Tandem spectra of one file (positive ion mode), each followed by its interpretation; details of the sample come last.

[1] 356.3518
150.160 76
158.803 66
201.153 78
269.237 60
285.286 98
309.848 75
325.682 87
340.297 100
The ion is C22H46NO2+. Some main peaks are unassigned, so the spectrum may be mixed. tR 2025 s.

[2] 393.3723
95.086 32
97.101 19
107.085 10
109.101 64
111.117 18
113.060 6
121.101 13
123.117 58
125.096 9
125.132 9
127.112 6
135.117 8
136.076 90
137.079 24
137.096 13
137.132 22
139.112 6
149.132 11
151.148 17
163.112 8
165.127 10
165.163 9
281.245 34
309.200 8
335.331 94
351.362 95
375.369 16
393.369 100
Precursor loses C2H2O to 351.362. Low-mass fragments fit 165.163 C12H21+, 151.148 C11H19+, 149.132 C11H17+, 137.132 C10H17+, 137.096 C9H13O+, 135.117 C10H15+, 125.132 C9H17+, 123.117 C9H15+, 121.101 C9H13+, 111.117 C8H15+, 109.101 C8H13+, 107.085 C8H11+, 97.101 C7H13+, 95.086 C7H11+. No formula scored well. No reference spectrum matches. tR 2018 s.

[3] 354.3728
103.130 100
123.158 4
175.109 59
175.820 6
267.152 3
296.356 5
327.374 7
Ion formula probably C23H48NO+. A better scan would help confirm this. Some main peaks are unassigned, so the spectrum may be mixed. tR 2016 s.

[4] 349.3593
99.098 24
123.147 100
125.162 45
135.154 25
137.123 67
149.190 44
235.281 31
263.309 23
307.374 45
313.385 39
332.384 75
Ion formula probably C23H45N2+. A better scan would help confirm this. Some main peaks are unassigned, so the spectrum may be mixed. tR 2014 s.

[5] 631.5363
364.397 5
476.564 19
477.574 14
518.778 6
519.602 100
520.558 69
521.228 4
Reads as inorganic or metal-containing ion. A better scan would help confirm this. tR 2028 s.

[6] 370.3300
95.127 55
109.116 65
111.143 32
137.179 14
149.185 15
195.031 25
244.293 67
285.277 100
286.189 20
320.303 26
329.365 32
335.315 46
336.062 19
Ion formula probably C22H44NO3+. A better scan would help confirm this. Some main peaks are unassigned, so the spectrum may be mixed. tR 2017 s.

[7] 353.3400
95.086 37 C7H11+
97.101 42 C7H13+
99.081 5 C6H11O+
107.086 13 C8H11+
109.101 70 C8H13+
111.117 34 C8H15+
114.091 6
121.101 18 C9H13+
123.117 42 C9H15+
125.096 19 C8H13O+
125.132 10 C9H17+
127.112 6 C8H15O+
128.107 7
135.117 16 C10H15+
137.133 21 C10H17+
139.112 5 C9H15O+
149.133 33 C11H17+
151.148 21 C11H19+
163.148 11 C12H19+ (C11H26O2 lost)
165.164 10 C12H21+ (C11H24O2 lost)
167.144 6 C11H19O+ (C12H26O lost)
177.164 10 C13H21+ (C10H24O2 lost)
191.179 15 C14H23+ (C9H22O2 lost)
270.316 12
297.185 20
317.320 9 C23H41+ (2 H2O lost)
335.334 10
353.337 100
Ion C23H45O2+, likely [M+H]+ of C23H44O2; structure open. tR 2026 s.

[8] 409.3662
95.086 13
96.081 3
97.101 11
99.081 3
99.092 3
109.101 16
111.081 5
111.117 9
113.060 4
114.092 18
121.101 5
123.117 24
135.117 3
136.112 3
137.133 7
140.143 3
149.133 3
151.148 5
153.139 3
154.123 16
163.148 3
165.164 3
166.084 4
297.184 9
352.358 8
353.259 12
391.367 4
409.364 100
Low-mass fragments fit 165.164 C12H21+, 163.148 C12H19+, 153.139 C9H17N2+, 151.148 C11H19+, 149.133 C11H17+, 140.143 C9H18N+, 137.133 C10H17+, 136.112 C9H14N+, 135.117 C10H15+, 123.117 C9H15+, 121.101 C9H13+, 113.060 C6H9O2+, 111.117 C8H15+, 109.101 C8H13+, 99.092 C5H11N2+, 97.101 C7H13+, 96.081 C6H10N+, 95.086 C7H11+. No formula scored well. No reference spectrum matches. tR 2019 s.

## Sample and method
Source: Homo sapiens
Instrument: LTQ Orbitrap Velos
Sample metadata: method: lipidomics LC-MS/MS positive mode, HSS T3 column, LTQ Orbitrap Velos; treatment: icMERS-CoV infection; material: primary human airway epithelial cells; time: 12 h
Dataset: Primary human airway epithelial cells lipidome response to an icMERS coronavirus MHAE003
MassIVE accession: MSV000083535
